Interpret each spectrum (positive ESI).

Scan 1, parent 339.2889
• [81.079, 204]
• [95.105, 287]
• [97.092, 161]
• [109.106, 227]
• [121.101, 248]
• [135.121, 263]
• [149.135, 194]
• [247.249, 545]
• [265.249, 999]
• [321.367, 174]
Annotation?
Ion C21H39O3+, likely [M+H]+ of C21H38O3; structure open. Some main peaks are unassigned, so the spectrum may be mixed. tR 22.5 min.

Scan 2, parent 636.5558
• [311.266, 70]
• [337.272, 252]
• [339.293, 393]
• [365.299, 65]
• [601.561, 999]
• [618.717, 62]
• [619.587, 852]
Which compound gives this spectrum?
Ion formula C39H74NO5+; adduct and structure open. This scan alone may not settle the call. Some main peaks are unassigned, so the spectrum may be mixed. tR 22.6 min.

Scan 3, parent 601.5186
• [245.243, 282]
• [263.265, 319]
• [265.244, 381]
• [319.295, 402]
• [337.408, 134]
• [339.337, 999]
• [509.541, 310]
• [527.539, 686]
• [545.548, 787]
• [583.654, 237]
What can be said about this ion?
Tentative composition C39H69O4+. Some main peaks are unassigned, so the spectrum may be mixed. tR 22.7 min.

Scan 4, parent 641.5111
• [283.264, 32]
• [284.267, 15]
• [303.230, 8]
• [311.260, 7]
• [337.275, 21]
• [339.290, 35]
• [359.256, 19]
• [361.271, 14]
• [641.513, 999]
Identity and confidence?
Ion C39H70NaO5+, likely [M+Na]+ of C39H70O5; structure open. Class: Glycerolipids. tR 22.7 min.
Annotated peaks: 641.513 = precursor; 361.271 = C21H38NaO3+; 359.256 = C21H36NaO3+; 339.290 = C21H39O3+; 337.275 = C21H37O3+; 303.230 = C18H32NaO2+; 283.264 = C18H35O2+

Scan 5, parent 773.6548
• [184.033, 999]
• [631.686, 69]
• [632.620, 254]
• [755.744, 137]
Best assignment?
Tentative composition C44H90N2O6P+. tR 22.9 min.

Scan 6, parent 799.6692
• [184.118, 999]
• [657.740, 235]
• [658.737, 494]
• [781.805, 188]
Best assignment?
Tentative composition C46H92N2O6P+. This scan alone may not settle the call. Some main peaks are unassigned, so the spectrum may be mixed. tR 23.1 min.

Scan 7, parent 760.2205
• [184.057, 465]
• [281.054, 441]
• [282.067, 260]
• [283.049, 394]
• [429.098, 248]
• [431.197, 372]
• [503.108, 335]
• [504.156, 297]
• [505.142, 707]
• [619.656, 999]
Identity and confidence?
Reads as siloxane background ion. This scan alone may not settle the call. tR 23.1 min.

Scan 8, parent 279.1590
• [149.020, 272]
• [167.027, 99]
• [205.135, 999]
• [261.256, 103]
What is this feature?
Ion formula C16H23O4+; adduct and structure open. This scan alone may not settle the call. Some main peaks are unassigned, so the spectrum may be mixed. tR 23.1 min.

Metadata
Species: Homo sapiens
Acquired on: LTQ Orbitrap Velos
Study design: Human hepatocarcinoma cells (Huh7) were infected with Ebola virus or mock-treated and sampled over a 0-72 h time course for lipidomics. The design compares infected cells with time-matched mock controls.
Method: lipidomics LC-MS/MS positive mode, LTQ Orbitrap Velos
Extract: chloroform/methanol lipid phase (MPLEx)
Treatment: Ebola virus infection
Time: 72 h
Material: hepatocarcinoma cell line cells
Project: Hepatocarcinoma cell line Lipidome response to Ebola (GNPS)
